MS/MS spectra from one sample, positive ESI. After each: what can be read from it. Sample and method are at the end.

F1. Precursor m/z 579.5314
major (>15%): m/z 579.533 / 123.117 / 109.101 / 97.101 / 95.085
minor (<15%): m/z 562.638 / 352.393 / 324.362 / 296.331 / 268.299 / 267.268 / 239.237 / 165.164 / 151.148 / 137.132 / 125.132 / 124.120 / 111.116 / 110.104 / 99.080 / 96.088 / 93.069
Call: Low-mass fragments fit 151.148 C11H19+, 137.132 C10H17+, 123.117 C9H15+, 111.116 C8H15+, 109.101 C8H13+, 97.101 C7H13+, 95.085 C7H11+. Retention time: 64.1 min.

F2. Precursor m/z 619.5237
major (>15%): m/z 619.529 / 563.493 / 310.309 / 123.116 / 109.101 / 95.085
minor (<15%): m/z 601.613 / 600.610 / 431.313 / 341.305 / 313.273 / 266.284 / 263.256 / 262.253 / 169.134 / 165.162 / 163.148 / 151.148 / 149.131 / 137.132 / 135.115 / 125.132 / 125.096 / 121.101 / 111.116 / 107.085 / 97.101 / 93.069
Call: Low-mass fragments fit 169.134 C9H17N2O+, 163.148 C12H19+, 151.148 C11H19+, 149.131 C11H17+, 137.132 C10H17+, 125.132 C9H17+, 125.096 C8H13O+, 123.116 C9H15+, 121.101 C9H13+, 111.116 C8H15+, 109.101 C8H13+, 107.085 C8H11+, 97.101 C7H13+, 95.085 C7H11+. Retention time: 64.3 min.

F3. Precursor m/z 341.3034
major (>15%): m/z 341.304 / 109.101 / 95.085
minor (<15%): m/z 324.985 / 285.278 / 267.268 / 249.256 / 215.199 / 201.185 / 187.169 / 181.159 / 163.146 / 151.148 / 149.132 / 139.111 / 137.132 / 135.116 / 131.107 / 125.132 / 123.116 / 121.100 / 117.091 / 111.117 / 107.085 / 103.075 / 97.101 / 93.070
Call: Low-mass fragments fit 137.132 C10H17+, 135.116 C10H15+, 123.116 C9H15+, 111.117 C8H15+, 109.101 C8H13+, 97.101 C7H13+, 95.085 C7H11+. Retention time: 64.4 min.

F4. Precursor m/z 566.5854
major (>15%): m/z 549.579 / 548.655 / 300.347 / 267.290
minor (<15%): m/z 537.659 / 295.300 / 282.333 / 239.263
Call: Unassigned. Retention time: 64.4 min.

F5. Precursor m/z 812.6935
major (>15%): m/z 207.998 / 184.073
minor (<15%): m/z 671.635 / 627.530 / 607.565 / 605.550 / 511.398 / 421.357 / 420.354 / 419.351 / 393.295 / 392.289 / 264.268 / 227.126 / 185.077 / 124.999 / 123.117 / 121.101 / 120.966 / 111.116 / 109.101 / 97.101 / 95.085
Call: Low-mass fragments fit 109.101 C8H13+, 95.085 C7H11+. Retention time: 64.4 min.

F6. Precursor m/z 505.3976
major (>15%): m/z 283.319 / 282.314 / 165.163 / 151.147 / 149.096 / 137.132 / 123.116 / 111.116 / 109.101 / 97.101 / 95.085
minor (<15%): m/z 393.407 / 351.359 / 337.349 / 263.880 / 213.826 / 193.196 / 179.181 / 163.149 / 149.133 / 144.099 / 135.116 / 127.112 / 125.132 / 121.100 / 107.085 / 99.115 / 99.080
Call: Likely siloxane background ion. A better scan would help confirm this. Retention time: 64.6 min.

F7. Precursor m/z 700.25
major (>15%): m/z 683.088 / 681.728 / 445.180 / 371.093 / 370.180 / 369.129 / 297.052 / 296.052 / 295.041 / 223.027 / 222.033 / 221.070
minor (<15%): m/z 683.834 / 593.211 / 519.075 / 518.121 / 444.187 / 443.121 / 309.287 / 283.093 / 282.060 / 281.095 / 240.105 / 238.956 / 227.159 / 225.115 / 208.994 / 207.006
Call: Likely siloxane background ion. A better scan would help confirm this. Retention time: 64.6 min.

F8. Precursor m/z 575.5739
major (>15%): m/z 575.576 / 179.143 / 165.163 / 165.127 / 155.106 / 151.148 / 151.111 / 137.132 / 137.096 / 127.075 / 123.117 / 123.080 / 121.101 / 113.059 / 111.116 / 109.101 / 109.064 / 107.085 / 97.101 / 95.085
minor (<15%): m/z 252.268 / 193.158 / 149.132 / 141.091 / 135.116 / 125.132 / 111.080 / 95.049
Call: Low-mass fragments fit 165.163 C12H21+, 155.106 C9H15O2+, 151.148 C11H19+, 149.132 C11H17+, 137.132 C10H17+, 135.116 C10H15+, 125.132 C9H17+, 123.117 C9H15+, 121.101 C9H13+, 111.116 C8H15+, 109.101 C8H13+, 107.085 C8H11+, 97.101 C7H13+, 95.085 C7H11+. Retention time: 64.7 min.

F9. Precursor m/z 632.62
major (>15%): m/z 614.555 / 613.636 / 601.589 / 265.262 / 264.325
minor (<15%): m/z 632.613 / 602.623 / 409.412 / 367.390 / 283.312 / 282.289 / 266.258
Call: Best ion formula, uncertain: C42H80NO2+. The selected precursor is its M+2 isotope peak. Retention time: 64.7 min.

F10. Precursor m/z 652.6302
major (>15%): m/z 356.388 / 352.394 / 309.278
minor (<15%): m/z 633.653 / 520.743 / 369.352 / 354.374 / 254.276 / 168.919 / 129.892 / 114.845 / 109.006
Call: Likely inorganic or metal-containing ion. A better scan would help confirm this. Retention time: 64.7 min.

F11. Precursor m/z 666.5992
major (>15%): m/z 648.668 / 311.293
minor (<15%): m/z 631.567 / 610.450 / 554.334 / 498.272 / 497.268 / 437.254 / 413.937 / 372.366 / 371.364 / 365.303 / 352.389 / 341.302 / 339.288 / 336.128 / 324.363 / 310.307 / 300.292 / 282.279 / 265.252 / 264.267 / 256.286 / 244.032 / 152.140 / 123.116 / 97.101 / 95.085
Call: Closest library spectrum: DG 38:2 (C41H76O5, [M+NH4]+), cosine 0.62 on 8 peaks; too weak to name it. Low-mass fragments fit 97.101 C7H13+. Retention time: 64.7 min.

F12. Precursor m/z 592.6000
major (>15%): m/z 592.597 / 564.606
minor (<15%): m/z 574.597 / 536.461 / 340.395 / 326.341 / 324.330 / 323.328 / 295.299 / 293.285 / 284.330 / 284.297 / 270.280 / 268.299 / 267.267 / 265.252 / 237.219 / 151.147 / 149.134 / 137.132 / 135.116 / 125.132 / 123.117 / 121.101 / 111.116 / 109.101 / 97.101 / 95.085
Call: Low-mass fragments fit 151.147 C11H19+, 137.132 C10H17+, 135.116 C10H15+, 125.132 C9H17+, 123.117 C9H15+, 121.101 C9H13+, 111.116 C8H15+, 109.101 C8H13+, 97.101 C7H13+, 95.085 C7H11+. Retention time: 64.8 min.

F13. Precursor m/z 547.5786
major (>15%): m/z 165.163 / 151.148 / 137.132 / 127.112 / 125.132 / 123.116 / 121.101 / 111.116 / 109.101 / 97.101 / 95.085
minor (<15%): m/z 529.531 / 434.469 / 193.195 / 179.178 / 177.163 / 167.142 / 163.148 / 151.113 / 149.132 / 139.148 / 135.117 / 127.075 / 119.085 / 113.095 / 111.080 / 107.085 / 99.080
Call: Low-mass fragments fit 165.163 C12H21+, 163.148 C12H19+, 151.148 C11H19+, 149.132 C11H17+, 139.148 C10H19+, 137.132 C10H17+, 135.117 C10H15+, 127.112 C8H15O+, 127.075 C7H11O2+, 125.132 C9H17+, 123.116 C9H15+, 121.101 C9H13+, 119.085 C9H11+, 111.116 C8H15+, 111.080 C7H11O+, 109.101 C8H13+, 107.085 C8H11+, 97.101 C7H13+, 95.085 C7H11+. Retention time: 64.8 min.

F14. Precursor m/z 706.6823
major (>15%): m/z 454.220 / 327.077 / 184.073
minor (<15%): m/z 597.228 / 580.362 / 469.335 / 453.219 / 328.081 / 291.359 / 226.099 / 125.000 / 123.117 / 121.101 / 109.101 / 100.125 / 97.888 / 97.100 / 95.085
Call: Low-mass fragments fit 123.117 C9H15+, 95.085 C7H11+. Retention time: 64.8 min.

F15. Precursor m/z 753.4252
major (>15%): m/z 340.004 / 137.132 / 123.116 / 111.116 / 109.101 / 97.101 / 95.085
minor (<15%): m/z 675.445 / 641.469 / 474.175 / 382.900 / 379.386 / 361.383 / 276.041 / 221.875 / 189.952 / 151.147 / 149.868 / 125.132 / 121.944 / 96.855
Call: Low-mass fragments fit 137.132 C10H17+, 125.132 C9H17+, 123.116 C9H15+, 111.116 C8H15+, 109.101 C8H13+, 97.101 C7H13+, 95.085 C7H11+. Retention time: 64.9 min.

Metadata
Organism: Homo sapiens
MS platform: LTQ Orbitrap Velos
This injection: extract: MPLEx chloroform phase (lipids); treatment: icMERS-CoV infection; material: primary human microvascular endothelial cells; time: 48 h; method: lipidomics, positive mode, HSS T3 column, LTQ Orbitrap Velos
Study: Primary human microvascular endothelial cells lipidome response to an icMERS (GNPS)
